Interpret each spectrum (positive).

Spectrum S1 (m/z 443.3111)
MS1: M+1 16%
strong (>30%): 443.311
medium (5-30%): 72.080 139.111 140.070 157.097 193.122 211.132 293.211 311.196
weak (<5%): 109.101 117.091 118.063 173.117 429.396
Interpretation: Candidate ion formulas, none certain: C23H43N2O6+ (score 0.33, explains 59%). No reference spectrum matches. RT = 3.8 min Energy setting: 35.

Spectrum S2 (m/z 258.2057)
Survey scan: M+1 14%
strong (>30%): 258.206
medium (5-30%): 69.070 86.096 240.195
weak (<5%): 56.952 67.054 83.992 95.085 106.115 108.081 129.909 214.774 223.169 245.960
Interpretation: Best ion formula, uncertain: C14H28NO3+. (p = 0.89). RT = 3.8 min Energy setting: 35.
Fragment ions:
- 258.206 C14H28NO3+ (precursor)
- 240.195 C14H26NO2+ (loss of H2O)
- 223.169 C14H23O2+ (loss of H2O + NH3)
- 108.081 C7H10N+
- 95.085 C7H11+
- 86.096 C5H12N+
- 69.070 C5H9+
- 67.054 C5H7+

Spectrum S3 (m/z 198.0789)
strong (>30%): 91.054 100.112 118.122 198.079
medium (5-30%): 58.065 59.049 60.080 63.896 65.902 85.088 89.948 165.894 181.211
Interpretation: Best ion formula, uncertain: C6H16NO4S+. Likely class: Organic sulfuric acids and derivatives. (p = 0.83). RT = 3.8 min Energy setting: 35.
Chance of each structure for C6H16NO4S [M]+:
- 21% CC(C[N+](C)(C)C)OS(=O)(=O)O (in silico)
- 79% none of these
Fragment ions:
- 198.079 C6H16NO4S+ (precursor)
- 118.122 C6H16NO+ (loss of SO3)
- 100.112 C6H14N+ (loss of H2O4S)
- 60.080 C3H10N+
- 59.049 C3H7O+
- 58.065 C3H8N+

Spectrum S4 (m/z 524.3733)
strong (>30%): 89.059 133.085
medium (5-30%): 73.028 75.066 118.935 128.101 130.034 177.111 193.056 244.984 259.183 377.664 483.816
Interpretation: Formula: undetermined. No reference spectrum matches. The spectrum may be mixed. RT = 3.8 min Energy setting: 35.

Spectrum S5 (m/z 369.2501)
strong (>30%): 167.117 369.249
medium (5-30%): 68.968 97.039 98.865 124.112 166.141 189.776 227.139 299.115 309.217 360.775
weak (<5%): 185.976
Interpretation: Formula: undetermined. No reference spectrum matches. RT = 3.8 min Energy setting: 35.

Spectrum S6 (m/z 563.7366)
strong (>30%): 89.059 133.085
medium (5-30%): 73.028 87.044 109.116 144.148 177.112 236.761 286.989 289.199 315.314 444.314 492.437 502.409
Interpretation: Formula: undetermined. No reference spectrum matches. The spectrum may be mixed. RT = 3.9 min Energy setting: 35.

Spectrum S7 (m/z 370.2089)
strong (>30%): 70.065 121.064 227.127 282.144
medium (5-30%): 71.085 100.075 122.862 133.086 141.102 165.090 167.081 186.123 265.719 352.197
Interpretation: Formula: undetermined. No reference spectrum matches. The spectrum may be mixed. RT = 3.9 min Energy setting: 35.

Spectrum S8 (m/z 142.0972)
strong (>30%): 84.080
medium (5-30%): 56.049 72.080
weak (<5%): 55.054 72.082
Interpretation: Likely formula C6H11N3O ([M+H]+, ion C6H12N3O+). (p = 0.87) The spectrum may be mixed. RT = 3.9 min Energy setting: 35.
Chance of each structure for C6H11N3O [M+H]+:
- 4% 2-amino-4-propan-2-yl-1,4-dihydroimidazol-5-one, CC(C)C1N=C(N)NC1=O
- 3% 2-amino-4-propyl-1,4-dihydroimidazol-5-one, CCCC1N=C(N)NC1=O
- 3% 4-amino-5-ethyl-5-methyl-1H-imidazol-2-one, CCC1(C)NC(=O)N=C1N
- 3% 2-amino-4-ethyl-4-methyl-1H-imidazol-5-one, CCC1(C)N=C(N)NC1=O
- 87% none of these
Fragment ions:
- 84.080 C5H10N+ (loss of CH2N2O)
- 72.080 C4H10N+ (loss of C2H2N2O)
- 56.049 C3H6N+ (loss of C3H6N2O)

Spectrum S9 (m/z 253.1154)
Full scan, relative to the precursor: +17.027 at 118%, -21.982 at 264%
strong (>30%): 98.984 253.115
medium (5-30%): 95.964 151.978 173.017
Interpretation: Best ion formula, uncertain: C10H18N2NaO4+. A better scan would help confirm this. (p = 0.87). RT = 3.9 min Energy setting: 35.

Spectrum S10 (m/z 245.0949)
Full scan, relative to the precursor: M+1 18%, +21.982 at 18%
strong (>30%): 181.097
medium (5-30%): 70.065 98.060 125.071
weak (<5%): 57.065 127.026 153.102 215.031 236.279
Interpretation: Tentatively Cyclo(L-Pro-OMet), C[S+]([O-])CCC1NC(=O)C2CCCN2C1=O or a related isomer (C10H16N2O3S, [M+H]+). Likely class: Carboxylic acids and derivatives. (p = 0.61). RT = 3.9 min Energy setting: 35.
Chance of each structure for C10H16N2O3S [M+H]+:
- 61% Cyclo(L-Pro-OMet), C[S+]([O-])CCC1NC(=O)C2CCCN2C1=O
- 39% none of these
Fragment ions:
- 181.097 C9H13N2O2+ (loss of CH4OS)
- 153.102 C8H13N2O+ (loss of C2H4O2S)
- 125.071 C6H9N2O+
- 98.060 C5H8NO+
- 70.065 C4H8N+

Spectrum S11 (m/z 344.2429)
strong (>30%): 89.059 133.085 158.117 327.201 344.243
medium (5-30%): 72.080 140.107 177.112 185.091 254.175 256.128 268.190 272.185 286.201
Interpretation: Best ion formula, uncertain: C18H34NO5+. This spectrum alone may not be enough to confirm it. (p = 0.78) The spectrum may be mixed. RT = 3.9 min Energy setting: 35.
Fragment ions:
- 344.243 C18H34NO5+ (precursor)
- 286.201 C15H28NO4+ (loss of C3H6O)
- 272.185 C14H26NO4+ (loss of C4H8O)
- 268.190 C15H26NO3+ (loss of C3H8O2)
- 254.175 C14H24NO3+ (loss of C4H10O2)
- 158.117 C8H16NO2+
- 140.107 C8H14NO+
- 72.080 C4H10N+

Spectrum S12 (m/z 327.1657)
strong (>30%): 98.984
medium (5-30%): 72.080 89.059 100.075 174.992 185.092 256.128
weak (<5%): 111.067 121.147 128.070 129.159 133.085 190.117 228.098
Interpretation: Best ion formula, uncertain: C14H23N4O5+. This ion alone may not settle the call. Much of the strong signal is not assigned to this ion. The spectrum may be mixed. RT = 4.0 min Energy setting: 35.

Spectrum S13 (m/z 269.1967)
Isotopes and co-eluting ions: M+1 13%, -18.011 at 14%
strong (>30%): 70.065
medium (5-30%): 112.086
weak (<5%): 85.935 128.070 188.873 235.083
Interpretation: Best ion formula, uncertain: C13H25N4O2+. A better scan would help confirm this. (p = 0.69). RT = 4.0 min Energy setting: 35.
Fragment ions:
- 112.086 C5H10N3+
- 70.065 C4H8N+

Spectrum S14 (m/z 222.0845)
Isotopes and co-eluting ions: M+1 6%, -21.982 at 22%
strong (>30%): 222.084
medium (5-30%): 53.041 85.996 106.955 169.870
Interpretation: The ion is C8H13N3NaO3+. This ion alone may not settle the call. RT = 4.0 min Energy setting: 35.

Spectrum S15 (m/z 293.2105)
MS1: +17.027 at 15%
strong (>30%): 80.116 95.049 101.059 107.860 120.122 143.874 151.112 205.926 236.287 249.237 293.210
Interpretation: Best ion formula, uncertain: C18H29O3+. RT = 4.0 min Energy setting: 35.

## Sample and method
Organism or sample type: Homo sapiens
Instrument: Obitrap ID-X Tribrid
Sample metadata: decomposition stage: Skeletonised; clinical group: deceased body donor; material: tibial bone; method: HILIC, positive ESI, metabolomics; time: 872 days post-mortem
Study: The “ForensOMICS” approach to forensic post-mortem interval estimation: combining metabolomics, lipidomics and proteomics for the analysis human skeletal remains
